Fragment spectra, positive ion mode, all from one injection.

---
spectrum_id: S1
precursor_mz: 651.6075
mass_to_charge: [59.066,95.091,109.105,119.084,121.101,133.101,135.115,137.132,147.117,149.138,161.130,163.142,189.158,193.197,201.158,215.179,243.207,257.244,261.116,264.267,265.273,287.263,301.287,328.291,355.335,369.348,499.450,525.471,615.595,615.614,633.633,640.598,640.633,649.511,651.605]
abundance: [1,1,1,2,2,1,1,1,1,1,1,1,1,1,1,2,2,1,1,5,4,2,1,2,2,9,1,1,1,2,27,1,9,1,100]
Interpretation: Ion formula probably C45H79O2+. Retention 554 s.

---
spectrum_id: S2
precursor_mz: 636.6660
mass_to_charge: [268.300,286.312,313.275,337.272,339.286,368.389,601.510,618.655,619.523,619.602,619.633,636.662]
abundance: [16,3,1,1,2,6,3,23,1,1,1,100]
label: ["C18H38N+","C18H40NO+",null,null,null,"C24H50NO+",null,"C42H84NO+ (loss of H2O)",null,null,null,"C42H86NO2+ precursor"]
Interpretation: Tentatively N-[(2S,3R)-3-hydroxyoctadecan-2-yl]tetracosanamide, CCCCCCCCCCCCCCCCCCCCCCCC(=O)NC(C)C(O)CCCCCCCCCCCCCCC or a related isomer (C42H85NO2, [M+H]+). Retention 562 s.
Chance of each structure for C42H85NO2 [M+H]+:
53% N-[(2S,3R)-3-hydroxyoctadecan-2-yl]tetracosanamide, CCCCCCCCCCCCCCCCCCCCCCCC(=O)NC(C)C(O)CCCCCCCCCCCCCCC
5% N-(1-hydroxyoctadecan-2-yl)tetracosanamide, CCCCCCCCCCCCCCCCCCCCCCCC(=O)NC(CO)CCCCCCCCCCCCCCCC
42% other

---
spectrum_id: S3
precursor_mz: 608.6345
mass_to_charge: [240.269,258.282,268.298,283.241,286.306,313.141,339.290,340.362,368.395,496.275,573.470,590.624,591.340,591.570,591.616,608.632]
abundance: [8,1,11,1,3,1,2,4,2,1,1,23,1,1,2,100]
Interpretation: Precursor loses H2O to 590.624. Formula candidates: C40H82NO2+, score 0.97. Top candidate: [M+H]+ of C40H81NO2. If C40H82NO2+: fragment formulas: 590.624 C40H80NO+, 268.298 C18H38N+, 240.269 C16H34N+. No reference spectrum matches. Retention 539 s.

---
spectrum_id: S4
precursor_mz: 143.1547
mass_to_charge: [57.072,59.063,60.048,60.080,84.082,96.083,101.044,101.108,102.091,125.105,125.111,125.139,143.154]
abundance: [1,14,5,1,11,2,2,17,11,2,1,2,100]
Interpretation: Ion formula probably C8H19N2+. This scan alone may not settle the call. Retention 551 s.

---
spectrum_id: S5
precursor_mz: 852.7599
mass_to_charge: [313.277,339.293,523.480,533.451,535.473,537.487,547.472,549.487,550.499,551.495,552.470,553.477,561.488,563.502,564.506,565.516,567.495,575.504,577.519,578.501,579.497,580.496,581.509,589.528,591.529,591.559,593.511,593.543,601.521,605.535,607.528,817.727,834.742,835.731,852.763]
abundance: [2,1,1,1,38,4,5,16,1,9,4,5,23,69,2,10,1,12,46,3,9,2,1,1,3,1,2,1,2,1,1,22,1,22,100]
label: [null,null,null,null,"C34H63O4+","C34H65O4+",null,"C35H65O4+",null,null,null,null,null,"C36H67O4+",null,"C36H69O4+",null,null,"C37H69O4+","C32H68NO7+","C36H67O5+",null,null,null,null,null,null,null,null,null,null,"C52H97O6+ (loss of H2O + NH3)",null,null,"C52H102NO7+ precursor"]
Interpretation: Ion formula probably C52H102NO7+. Retention 558 s.

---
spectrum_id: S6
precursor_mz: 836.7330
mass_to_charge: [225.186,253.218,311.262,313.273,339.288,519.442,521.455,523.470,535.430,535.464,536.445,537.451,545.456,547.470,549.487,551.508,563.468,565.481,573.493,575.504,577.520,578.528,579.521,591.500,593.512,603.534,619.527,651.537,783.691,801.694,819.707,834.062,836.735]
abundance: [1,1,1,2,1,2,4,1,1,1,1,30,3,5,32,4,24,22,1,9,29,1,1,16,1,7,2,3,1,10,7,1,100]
label: [null,null,null,"C19H37O3+","C21H39O3+","C33H59O4+","C33H61O4+","C33H63O4+",null,null,null,"C33H61O5+",null,"C35H63O4+","C35H65O4+",null,"C35H63O5+","C35H65O5+",null,"C37H67O4+","C37H69O4+",null,null,"C37H67O5+",null,"C39H71O4+","C39H71O5+",null,null,"C51H93O6+ (loss of H2O + NH3)","C51H95O7+ (loss of NH3)",null,"C51H98NO7+ precursor"]
Interpretation: Likely formula C51H94O7 ([M+NH4]+, ion C51H98NO7+). Retention 547 s.

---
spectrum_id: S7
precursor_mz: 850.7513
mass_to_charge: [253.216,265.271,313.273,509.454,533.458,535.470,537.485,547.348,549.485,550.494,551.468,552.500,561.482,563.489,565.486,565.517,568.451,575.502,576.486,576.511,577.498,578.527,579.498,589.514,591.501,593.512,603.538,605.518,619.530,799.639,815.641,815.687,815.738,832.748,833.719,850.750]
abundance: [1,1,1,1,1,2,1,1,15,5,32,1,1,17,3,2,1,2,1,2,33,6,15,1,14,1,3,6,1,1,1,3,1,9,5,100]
label: [null,null,null,null,null,"C34H63O4+",null,null,"C35H65O4+",null,"C34H63O5+",null,null,"C32H67O7+",null,"C36H69O4+",null,"C37H67O4+",null,null,null,null,"C36H67O5+",null,"C37H67O5+",null,"C39H71O4+",null,null,null,null,null,null,null,"C52H97O7+ (loss of NH3)","C52H100NO7+ precursor"]
Interpretation: Ion formula probably C52H100NO7+. Likely class: Glycerolipids. Retention 558 s.

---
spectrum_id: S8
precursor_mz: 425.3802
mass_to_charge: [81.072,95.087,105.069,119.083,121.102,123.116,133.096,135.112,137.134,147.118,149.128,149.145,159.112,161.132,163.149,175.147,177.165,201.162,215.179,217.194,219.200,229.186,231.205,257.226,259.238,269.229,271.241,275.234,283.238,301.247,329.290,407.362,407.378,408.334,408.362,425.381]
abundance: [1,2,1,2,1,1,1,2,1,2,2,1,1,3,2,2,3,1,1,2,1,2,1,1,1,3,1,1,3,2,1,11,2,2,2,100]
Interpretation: Small ions: 163.149 C12H19+, 161.132 C12H17+, 149.128 C6H17N2O2+, 135.112 C5H15N2O2+, 123.116 C9H15+, 121.102 C9H13+, 105.069 C8H9+. No formula scored well. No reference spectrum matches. Retention 554 s.

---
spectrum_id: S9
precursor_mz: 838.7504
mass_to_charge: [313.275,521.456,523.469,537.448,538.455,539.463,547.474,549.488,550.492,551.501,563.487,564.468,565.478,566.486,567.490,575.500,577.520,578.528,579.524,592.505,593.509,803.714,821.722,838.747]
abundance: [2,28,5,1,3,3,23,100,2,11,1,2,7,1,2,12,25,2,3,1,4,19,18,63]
label: [null,"C33H61O4+","C33H63O4+",null,null,null,null,"C35H65O4+",null,"C35H67O4+",null,null,null,null,null,null,"C37H69O4+",null,null,null,null,"C51H95O6+ (loss of H2O + NH3)","C51H97O7+ (loss of NH3)","C51H100NO7+ precursor"]
Interpretation: Likely formula C51H96O7 ([M+NH4]+, ion C51H100NO7+). Retention 550 s.

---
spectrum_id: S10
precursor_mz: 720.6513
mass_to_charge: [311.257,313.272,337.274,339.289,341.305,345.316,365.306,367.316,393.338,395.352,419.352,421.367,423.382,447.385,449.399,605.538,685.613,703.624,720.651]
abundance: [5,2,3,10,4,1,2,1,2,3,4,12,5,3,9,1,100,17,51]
label: ["C19H35O3+",null,null,"C21H39O3+","C21H41O3+",null,null,null,null,null,"C27H47O3+","C27H49O3+","C27H51O3+",null,"C29H53O3+",null,"C45H81O4+ (loss of H2O + NH3)","C45H83O5+ (loss of NH3)","C45H86NO5+ precursor"]
Interpretation: Ion formula probably C45H86NO5+. Retention 543 s.

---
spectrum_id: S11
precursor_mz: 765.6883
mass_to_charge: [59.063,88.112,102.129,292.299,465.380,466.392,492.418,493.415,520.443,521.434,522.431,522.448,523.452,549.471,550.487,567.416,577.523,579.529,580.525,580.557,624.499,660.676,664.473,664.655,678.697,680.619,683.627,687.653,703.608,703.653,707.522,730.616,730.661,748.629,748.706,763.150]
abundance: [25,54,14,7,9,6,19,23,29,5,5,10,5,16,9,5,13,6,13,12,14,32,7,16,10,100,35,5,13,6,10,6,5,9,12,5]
label: [null,"C5H14N+","C6H16N+","C20H38N+",null,null,"C34H54NO+","C33H53N2O+",null,"C36H57O2+","C35H56NO2+",null,"C36H59O2+",null,null,null,"C40H67NO+•",null,null,"C41H72O+•",null,null,null,null,null,"C45H80N2O2+•","C48H79N2+ (loss of C2H10O3)","C48H83N2+ (loss of C2H6O3)",null,"C48H83N2O+ (loss of C2H6O2)",null,null,null,null,null,null]
Interpretation: Ion formula probably C50H89N2O3+. This ion alone may not settle the call. Retention 555 s.

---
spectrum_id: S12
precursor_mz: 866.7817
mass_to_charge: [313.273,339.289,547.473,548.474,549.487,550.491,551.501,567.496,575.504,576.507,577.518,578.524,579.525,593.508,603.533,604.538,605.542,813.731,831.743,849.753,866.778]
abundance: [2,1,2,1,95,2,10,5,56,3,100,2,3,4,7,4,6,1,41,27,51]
label: [null,null,null,null,"C35H65O4+",null,"C35H67O4+","C35H67O5+",null,null,"C37H69O4+",null,null,null,null,null,null,null,"C53H99O6+ (loss of H2O + NH3)","C53H101O7+ (loss of NH3)","C53H104NO7+ precursor"]
Interpretation: Likely formula C53H100O7 ([M+NH4]+, ion C53H104NO7+). Likely class: Glycerolipids. Retention 560 s.

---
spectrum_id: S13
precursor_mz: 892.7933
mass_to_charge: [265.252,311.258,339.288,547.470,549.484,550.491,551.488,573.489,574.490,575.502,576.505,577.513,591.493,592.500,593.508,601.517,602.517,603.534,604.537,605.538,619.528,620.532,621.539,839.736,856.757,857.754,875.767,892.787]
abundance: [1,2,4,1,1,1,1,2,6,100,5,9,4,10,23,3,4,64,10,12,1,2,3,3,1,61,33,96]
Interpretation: Precursor loses NH3 to 875.767, H2O + NH3 to 857.754. No formula scored well. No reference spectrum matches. Retention 556 s.

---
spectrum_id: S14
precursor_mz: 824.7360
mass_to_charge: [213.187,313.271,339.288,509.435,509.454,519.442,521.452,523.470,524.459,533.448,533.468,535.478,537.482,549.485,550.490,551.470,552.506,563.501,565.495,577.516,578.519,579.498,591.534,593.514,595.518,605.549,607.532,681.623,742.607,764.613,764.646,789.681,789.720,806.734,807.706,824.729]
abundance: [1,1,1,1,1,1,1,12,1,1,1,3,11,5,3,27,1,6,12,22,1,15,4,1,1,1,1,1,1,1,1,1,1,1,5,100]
label: [null,null,null,null,"C32H61O4+",null,null,"C33H63O4+",null,null,null,null,null,"C35H65O4+",null,null,null,"C36H67O4+",null,"C37H69O4+",null,"C36H67O5+","C38H71O4+","C37H69O5+",null,"C39H73O4+",null,null,null,null,null,null,null,null,"C50H95O7+ (loss of NH3)","C50H98NO7+ precursor"]
Interpretation: The ion is C50H98NO7+. Retention 552 s.

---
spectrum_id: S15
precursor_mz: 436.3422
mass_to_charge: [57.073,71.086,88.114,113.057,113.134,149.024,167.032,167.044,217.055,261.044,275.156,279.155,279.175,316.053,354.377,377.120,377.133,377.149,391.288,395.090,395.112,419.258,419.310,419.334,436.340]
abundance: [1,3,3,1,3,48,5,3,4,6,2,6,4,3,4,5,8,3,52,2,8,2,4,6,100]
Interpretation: Ion formula probably C26H46NO4+. This spectrum alone may not be enough to confirm it. Retention 546 s.

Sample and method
Method: positive mode QTOF lipidomics
Run type: pooled QC
Data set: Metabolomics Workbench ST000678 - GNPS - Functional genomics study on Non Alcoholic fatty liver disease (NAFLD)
Tags: Metabolomics Workbench, ST000678, MS analysis
